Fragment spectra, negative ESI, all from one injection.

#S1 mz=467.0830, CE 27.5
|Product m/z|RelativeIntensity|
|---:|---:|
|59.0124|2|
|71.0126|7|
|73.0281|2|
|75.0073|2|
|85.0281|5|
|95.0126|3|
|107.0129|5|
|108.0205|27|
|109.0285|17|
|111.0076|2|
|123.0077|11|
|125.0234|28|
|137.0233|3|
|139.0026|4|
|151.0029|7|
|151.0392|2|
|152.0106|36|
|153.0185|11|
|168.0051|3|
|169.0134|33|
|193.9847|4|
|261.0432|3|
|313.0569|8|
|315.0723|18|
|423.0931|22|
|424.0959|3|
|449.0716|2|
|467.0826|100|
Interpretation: Precursor loses CO2 to 423.0931. Small ions: 108.0205 C4H2N3O-.

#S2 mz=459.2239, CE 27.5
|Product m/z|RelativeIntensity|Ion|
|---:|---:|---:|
|59.0125|41||
|71.0126|8||
|89.0231|5||
|101.0233|6||
|195.1385|10|C12H19O2-|
|205.1230|10|C13H17O2-|
|223.1336|100|C13H19O3-|
|224.1368|7||
|253.0929|16|C9H17O8-|
|255.0662|10||
Interpretation: C22H35O10-; most likely C22H36O10 as [M-H]-. No structure assigned.

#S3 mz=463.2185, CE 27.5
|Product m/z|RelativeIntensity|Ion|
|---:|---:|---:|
|59.0125|9||
|71.0125|6||
|89.0232|5||
|101.0232|6||
|165.1277|8|C11H17O-|
|183.1383|100|C11H19O2-|
|184.1416|6||
|227.1284|11|C12H19O4-|
|253.0924|9|C9H17O8-|
|301.1084|6||
|463.2184|55|C21H35O11- (precursor)|
Interpretation: Tentative composition C21H35O11-. The call may need more than this one scan.

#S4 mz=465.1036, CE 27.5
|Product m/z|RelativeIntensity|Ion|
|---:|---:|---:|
|57.0332|10||
|59.0125|23||
|71.0126|6||
|83.0127|8||
|85.0284|5||
|101.0234|6||
|107.0127|9||
|123.0440|7||
|125.0234|100||
|149.0241|9|C8H5O3-|
|151.0026|33||
|151.0397|5|C8H7O3-|
|153.0186|23|C7H5O4-|
|161.0447|4|C6H9O5-|
|163.0027|5||
|169.0138|7|C7H5O5-|
|175.0392|17||
|177.0187|24|C9H5O4-|
|178.9978|14||
|199.0397|11|C12H7O3-|
|217.0507|9|C12H9O4-|
|241.0502|6|C14H9O4-|
|243.1597|8||
|275.0571|7|C14H11O6-|
|285.0405|97|C15H9O6-|
|286.0425|10||
|303.0511|66|C15H11O7-|
|405.2123|6||
Interpretation: Ion formula C21H21O12-; adduct and structure open.

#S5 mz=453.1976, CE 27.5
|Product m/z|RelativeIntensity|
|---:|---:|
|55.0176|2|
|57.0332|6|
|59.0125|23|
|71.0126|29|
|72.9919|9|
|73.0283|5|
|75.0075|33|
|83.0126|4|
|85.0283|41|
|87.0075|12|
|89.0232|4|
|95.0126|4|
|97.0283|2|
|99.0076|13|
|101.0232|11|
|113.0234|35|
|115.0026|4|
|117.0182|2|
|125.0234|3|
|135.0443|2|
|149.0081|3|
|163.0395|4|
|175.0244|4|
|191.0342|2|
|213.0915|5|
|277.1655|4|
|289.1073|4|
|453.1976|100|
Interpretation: C19H33O12-; most likely C19H34O12 as [M-H]-. No structure assigned.

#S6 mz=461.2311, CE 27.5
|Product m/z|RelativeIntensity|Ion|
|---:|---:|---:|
|57.0332|5||
|59.0125|7||
|78.9578|9||
|110.9842|7||
|113.0961|16||
|185.0213|4|C4H10O6P-|
|293.2123|100|C18H29O3-|
|294.2152|10||
|461.2296|10|C22H38O8P- (precursor)|
Interpretation: C22H38O8P-; most likely C22H39O8P as [M-H]-. No structure assigned.
Structure candidates for C22H39O8P [M-H]-, most likely first: CCC=CCC1OC1CC=CCCCCCCCC(=O)OCC(O)COP(=O)(O)OC (in silico) (15%) | CCCCCC(=O)C=CC=CCCCCCCCC(=O)OCC(O)COP(=O)(O)OC (in silico) (7%) | other (78%)

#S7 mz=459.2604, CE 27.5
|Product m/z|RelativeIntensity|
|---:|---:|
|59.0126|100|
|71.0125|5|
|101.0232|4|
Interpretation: Candidate ion formulas, none certain: C24H35N4O5- (score 0.08, explains 93%).

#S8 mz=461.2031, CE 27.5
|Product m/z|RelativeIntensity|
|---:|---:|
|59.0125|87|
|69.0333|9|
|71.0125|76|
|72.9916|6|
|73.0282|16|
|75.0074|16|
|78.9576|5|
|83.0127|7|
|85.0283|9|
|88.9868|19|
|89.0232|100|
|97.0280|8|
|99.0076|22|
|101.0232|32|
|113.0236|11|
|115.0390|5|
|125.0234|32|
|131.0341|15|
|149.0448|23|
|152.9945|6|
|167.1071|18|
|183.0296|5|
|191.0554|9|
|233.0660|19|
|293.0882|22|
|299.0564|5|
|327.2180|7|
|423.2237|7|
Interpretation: Tentative composition C21H33O11-. The call may need more than this one scan.

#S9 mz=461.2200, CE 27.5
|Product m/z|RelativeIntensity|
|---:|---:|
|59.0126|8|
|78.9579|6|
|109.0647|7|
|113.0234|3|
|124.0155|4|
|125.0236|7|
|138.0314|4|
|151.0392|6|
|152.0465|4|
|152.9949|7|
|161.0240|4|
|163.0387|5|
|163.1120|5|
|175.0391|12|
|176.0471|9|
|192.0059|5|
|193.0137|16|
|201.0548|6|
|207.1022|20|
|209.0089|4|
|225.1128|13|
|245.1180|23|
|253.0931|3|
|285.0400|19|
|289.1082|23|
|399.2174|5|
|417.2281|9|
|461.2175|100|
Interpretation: Small ions: 152.0465 C6H6N3O2-, 138.0314 C5H4N3O2-.

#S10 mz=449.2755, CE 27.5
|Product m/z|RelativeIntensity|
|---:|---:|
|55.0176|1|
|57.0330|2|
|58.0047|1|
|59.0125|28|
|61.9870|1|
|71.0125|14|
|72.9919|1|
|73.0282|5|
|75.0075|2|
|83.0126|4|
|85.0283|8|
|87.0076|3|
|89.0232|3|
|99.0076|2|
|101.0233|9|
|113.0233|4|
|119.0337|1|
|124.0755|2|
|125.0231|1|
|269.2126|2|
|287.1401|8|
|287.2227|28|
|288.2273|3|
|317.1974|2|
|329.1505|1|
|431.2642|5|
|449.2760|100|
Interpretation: Precursor loses H2O to 431.2642, C6H10O5 to 287.2227.

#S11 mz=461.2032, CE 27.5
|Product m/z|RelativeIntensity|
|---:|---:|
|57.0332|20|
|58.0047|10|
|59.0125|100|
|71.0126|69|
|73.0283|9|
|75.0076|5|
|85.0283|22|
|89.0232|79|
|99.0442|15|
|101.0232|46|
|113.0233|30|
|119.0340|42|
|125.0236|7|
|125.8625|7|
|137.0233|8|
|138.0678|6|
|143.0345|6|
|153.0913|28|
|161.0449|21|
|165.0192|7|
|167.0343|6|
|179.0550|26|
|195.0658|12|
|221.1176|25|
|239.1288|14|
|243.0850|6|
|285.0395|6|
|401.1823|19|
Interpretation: Precursor loses C2H4O2 to 401.1823. Small ions: 138.0678 C6H8N3O-.

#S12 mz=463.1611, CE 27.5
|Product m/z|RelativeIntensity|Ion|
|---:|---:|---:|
|59.0125|14||
|225.0551|26|C14H9O3-|
|226.0619|5||
|241.0866|100|C15H13O3-|
|242.0900|7||
Interpretation: [M+CH3COO]- of C21H24O8; probably Desoxyrhaponticin, COc1ccc(C=Cc2cc(O)cc(OC3OC(CO)C(O)C(O)C3O)c2)cc1 or a near isomer.
Structure candidates for C21H24O8 [M+CH3COO]-, most likely first: Desoxyrhaponticin, COc1ccc(C=Cc2cc(O)cc(OC3OC(CO)C(O)C(O)C3O)c2)cc1 (13%) | Pinostilbenoside, COc1cc(O)cc(C=Cc2ccc(OC3OC(CO)C(O)C(O)C3O)cc2)c1 (10%) | 5-O-methyl-(E)-resveratrol 3-O-glucopyranoside, COc1cc(C=Cc2ccc(O)cc2)cc(OC2OC(CO)C(O)C(O)C2O)c1 (5%) | other (72%)

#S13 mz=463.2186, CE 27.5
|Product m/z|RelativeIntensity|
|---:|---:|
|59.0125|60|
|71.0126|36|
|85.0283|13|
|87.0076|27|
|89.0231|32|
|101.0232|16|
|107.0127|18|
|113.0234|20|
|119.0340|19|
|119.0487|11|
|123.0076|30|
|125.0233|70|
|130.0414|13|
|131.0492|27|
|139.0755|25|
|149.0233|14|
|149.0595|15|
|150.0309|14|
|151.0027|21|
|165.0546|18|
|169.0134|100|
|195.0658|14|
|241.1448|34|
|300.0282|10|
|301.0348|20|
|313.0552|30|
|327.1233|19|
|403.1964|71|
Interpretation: Ion formula C21H35O11-; adduct and structure open.

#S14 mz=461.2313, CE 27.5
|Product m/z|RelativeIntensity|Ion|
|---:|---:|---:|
|71.0490|5||
|78.9578|13||
|110.9842|9||
|185.0218|9|C4H10O6P-|
|235.1702|27|C15H23O2-|
|275.2016|26|C18H27O2-|
|293.2123|100|C18H29O3-|
|294.2163|9||
|461.2306|10|C22H38O8P- (precursor)|
Interpretation: C22H38O8P-; most likely C22H39O8P as [M-H]-. No structure assigned.
Structure candidates for C22H39O8P [M-H]-, most likely first: CCC=CCC1OC1CC=CCCCCCCCC(=O)OCC(O)COP(=O)(O)OC (in silico) (15%) | CCCCCC(=O)C=CC=CCCCCCCCC(=O)OCC(O)COP(=O)(O)OC (in silico) (7%) | other (78%)

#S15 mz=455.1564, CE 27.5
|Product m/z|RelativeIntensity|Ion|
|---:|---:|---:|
|59.0125|12||
|203.0344|6|C11H7O4-|
|204.0421|10||
|233.0816|100|C13H13O4-|
|234.0850|7||
Interpretation: Tentative composition C21H27O11-.
Structure candidates for C19H24O9 [M+CH3COO]-, most likely first: CCC(C)c1cc(=O)c2c(O)cc(OC3OC(CO)C(O)C(O)C3O)cc2o1 (18%) | other (82%)

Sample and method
Study organism: Indigofera bungeana
Acquired on: Q Exactive
Title: Reference metabolome of Indigofera bungeana, several tissues, redundant spectra removed
